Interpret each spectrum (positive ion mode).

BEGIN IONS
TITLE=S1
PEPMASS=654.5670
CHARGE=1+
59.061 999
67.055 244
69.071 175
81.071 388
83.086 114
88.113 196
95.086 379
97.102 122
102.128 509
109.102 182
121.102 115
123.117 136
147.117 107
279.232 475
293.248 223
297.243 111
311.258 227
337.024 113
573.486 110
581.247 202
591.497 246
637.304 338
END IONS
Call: Main product ions: 279.232 C18H31O2+, 81.071 C6H9+. Best ion formula, uncertain: C39H76NO6+. (p = 0.74). Retention time: 5.0 min.

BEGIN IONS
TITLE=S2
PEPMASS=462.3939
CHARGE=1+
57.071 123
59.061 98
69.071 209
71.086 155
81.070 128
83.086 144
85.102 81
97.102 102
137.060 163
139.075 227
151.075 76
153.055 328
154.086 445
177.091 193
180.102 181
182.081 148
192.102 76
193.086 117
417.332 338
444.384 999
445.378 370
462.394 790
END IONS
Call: Mass differences fit H2O to 444.384. Fragments: 444.384 C29H50NO2+, 154.086 C8H12NO2+, 153.055 C8H9O3+, 139.075 C8H11O2+. Best ion formula, uncertain: C29H52NO3+. (p = 0.78). Retention time: 4.9 min.

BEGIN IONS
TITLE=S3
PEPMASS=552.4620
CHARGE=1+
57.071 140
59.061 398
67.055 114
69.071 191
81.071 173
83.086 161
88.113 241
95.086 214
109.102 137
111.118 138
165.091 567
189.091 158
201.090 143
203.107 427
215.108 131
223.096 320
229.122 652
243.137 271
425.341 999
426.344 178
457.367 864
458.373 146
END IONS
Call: Main product ions: 457.367 C30H49O3+, 229.122 C15H17O2+, 203.107 C13H15O2+, 165.091 C10H13O2+. The ion is C33H62NO5+. (p = 0.98). Retention time: 4.9 min.

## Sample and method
Organism: Homo sapiens
Study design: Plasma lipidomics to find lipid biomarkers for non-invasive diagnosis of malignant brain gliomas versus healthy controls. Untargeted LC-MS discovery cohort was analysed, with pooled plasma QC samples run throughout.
Extract: chloroform/methanol (2:1)
Material: plasma
Title: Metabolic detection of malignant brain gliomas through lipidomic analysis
Keywords: Malignant brain gliomas, Lipidomics
Repository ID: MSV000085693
